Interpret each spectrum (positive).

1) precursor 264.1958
58.066, int 15 C3H8N+
59.050, int 8 C3H7O+
69.071, int 4 C5H9+ (C11H17NO2 lost)
91.055, int 63 C7H7+ (C9H19NO2 lost)
119.086, int 4 C9H11+ (C7H15NO2 lost)
172.134, int 31 C9H18NO2+ (C7H8 lost)
220.097, int 5
231.150, int 6
246.113, int 4
264.197, int 100 C16H26NO2+ precursor
Assignment: Likely formula C16H26NO2 ([M]+, ion C16H26NO2+). Likely class: Benzene and substituted derivatives. Confidence 0.87. It comes off at 297 s.

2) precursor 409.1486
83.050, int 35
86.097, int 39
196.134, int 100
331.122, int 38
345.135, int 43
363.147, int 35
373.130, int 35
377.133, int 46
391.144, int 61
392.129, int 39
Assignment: Mass differences fit 2 H2O to 373.130, CH2O2 + H2O to 345.135. Small ions: 86.097 C5H12N+, 83.050 C5H7O+. Often a marker: 86.097 (leucine or isoleucine immonium); isomers are possible. It comes off at 297 s.

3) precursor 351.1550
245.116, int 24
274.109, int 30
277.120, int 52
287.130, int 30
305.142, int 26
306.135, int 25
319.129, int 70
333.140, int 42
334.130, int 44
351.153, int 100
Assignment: Mass differences fit NH3 to 334.130, CH3NO to 306.135. Ranked ion formulas (unconfirmed): C17H23N2O6+ 0.79. Under C17H23N2O6+: assigned ions: 334.130 C17H20NO6+, 319.129 C16H19N2O5+, 306.135 C16H20NO5+, 277.120 C14H17N2O4+, 274.109 C15H16NO4+. It comes off at 298 s.

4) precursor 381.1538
173.096, int 59 C12H13O+
201.092, int 58 C13H13O2+ (C6H12O6 lost)
215.107, int 63 C14H15O2+ (C5H10O6 lost)
257.118, int 58 C16H17O3+ (C3H8O5 lost)
274.109, int 63
304.120, int 64
316.119, int 94
349.140, int 100
363.151, int 92
364.139, int 87
Assignment: Likely formula C19H24O8 ([M+H]+, ion C19H25O8+). Confidence 0.99. It comes off at 299 s.

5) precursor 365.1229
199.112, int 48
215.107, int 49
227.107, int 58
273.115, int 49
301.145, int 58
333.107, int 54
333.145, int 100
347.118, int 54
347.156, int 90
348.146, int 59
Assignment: Tentative composition C18H21O8+. May be an in-source fragment. It comes off at 299 s.

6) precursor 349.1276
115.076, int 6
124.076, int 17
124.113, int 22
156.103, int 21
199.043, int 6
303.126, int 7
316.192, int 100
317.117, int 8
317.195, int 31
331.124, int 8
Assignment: Likely formula C18H20O7 ([M+H]+, ion C18H21O7+). It comes off at 300 s.

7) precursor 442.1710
83.050, int 74 C5H7O+
95.050, int 77 C6H7O+
109.066, int 73 C7H9O+
111.045, int 65 C6H7O2+
201.091, int 64 C13H13O2+
231.102, int 69 C14H15O3+
361.129, int 86 C19H21O7+ (CH7NO3 lost)
379.139, int 76
407.129, int 100
425.142, int 68
Assignment: Tentative composition C20H28NO10+. This scan alone may not settle the call. Confidence 0.76. It comes off at 301 s.

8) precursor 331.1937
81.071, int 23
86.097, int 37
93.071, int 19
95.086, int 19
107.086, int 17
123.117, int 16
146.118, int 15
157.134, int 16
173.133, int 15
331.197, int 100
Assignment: Small ions: 173.133 C13H17+, 123.117 C9H15+, 107.086 C8H11+, 95.086 C7H11+, 93.071 C7H9+, 86.097 C5H12N+, 81.071 C6H9+. Often a marker: 86.097 (leucine or isoleucine immonium); isomers are possible. It comes off at 301 s.

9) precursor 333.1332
93.071, int 65 C7H9+
107.086, int 73 C8H11+
157.102, int 77 C12H13+ (C6H8O6 lost)
199.112, int 65 C14H15O+ (C4H6O5 lost)
227.107, int 86 C15H15O2+ (C3H6O4 lost)
273.118, int 69
287.130, int 87 C17H19O4+ (CH2O2 lost)
301.118, int 100
315.129, int 92
316.121, int 72
Assignment: Likely formula C18H20O6 ([M+H]+, ion C18H21O6+). Confidence 0.87. It comes off at 303 s.

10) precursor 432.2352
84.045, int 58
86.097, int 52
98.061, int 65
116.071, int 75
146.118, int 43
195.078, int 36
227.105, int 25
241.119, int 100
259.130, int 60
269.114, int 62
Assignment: Small ions: 146.118 C7H16NO2+, 116.071 C5H10NO2+, 98.061 C5H8NO+, 86.097 C5H12N+, 84.045 C4H6NO+. Often a marker: 86.097 (leucine or isoleucine immonium), 84.045 (glutamate or glutamine fragment); isomers are possible. It comes off at 304 s.

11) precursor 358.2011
83.050, int 5 C5H7O+
86.097, int 5 C5H12N+
107.086, int 5 C8H11+
109.066, int 5 C7H9O+
148.112, int 94 C10H14N+
149.116, int 6
263.092, int 5
295.118, int 5
323.113, int 7
358.202, int 100 C21H28NO4+ precursor
Assignment: Tentative composition C21H28NO4+. Confidence 0.89. It comes off at 305 s.

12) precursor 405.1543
83.050, int 47 C5H7O+
93.071, int 43 C7H9+
95.050, int 41 C6H7O+
109.066, int 48 C7H9O+
345.140, int 45
359.152, int 47
373.139, int 48
386.236, int 100
387.150, int 75
388.138, int 47
Assignment: Likely formula C21H24O8 ([M+H]+, ion C21H25O8+). Confidence 0.83. It comes off at 305 s.

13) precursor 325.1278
173.097, int 82 C12H13O+ (C4H8O6 lost)
205.086, int 76
219.102, int 97 C13H15O3+ (C3H6O4 lost)
247.096, int 82
248.094, int 77
261.112, int 85 C15H17O4+ (CH2O2 + H2O lost)
276.124, int 91
307.121, int 100
308.115, int 85
308.152, int 77
Assignment: Likely formula C16H20O7 ([M+H]+, ion C16H21O7+). Confidence 0.86. It comes off at 307 s.

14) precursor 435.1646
83.050, int 37 C5H7O+
95.050, int 41 C6H7O+
107.086, int 40 C8H11+
109.066, int 45 C7H9O+
111.045, int 40 C6H7O2+
135.081, int 37
403.148, int 41
417.163, int 60
418.147, int 39
435.165, int 100 C22H27O9+ precursor
Assignment: Likely formula C22H26O9 ([M+H]+, ion C22H27O9+). Confidence 0.86. It comes off at 309 s.

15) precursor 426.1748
83.050, int 48 C5H7O+
103.040, int 100 C4H7O3+
109.065, int 57 C7H9O+
199.112, int 47 C14H15O+
215.107, int 49 C14H15O2+
285.113, int 47 C17H17O4+ (C3H11NO5 lost)
345.134, int 54 C19H21O6+ (CH7NO3 lost)
363.145, int 60 C19H23O7+ (CH5NO2 lost)
391.138, int 81
409.150, int 66 C20H25O9+ (NH3 lost)
Assignment: Likely formula C20H24O9 ([M+NH4]+, ion C20H28NO9+). This scan alone may not settle the call. Confidence 0.82. It comes off at 311 s.

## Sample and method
Source given for the study: environmental samples
Extract: PPL solid-phase extraction
Material: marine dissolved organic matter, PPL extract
Method: laboratory 12
Title: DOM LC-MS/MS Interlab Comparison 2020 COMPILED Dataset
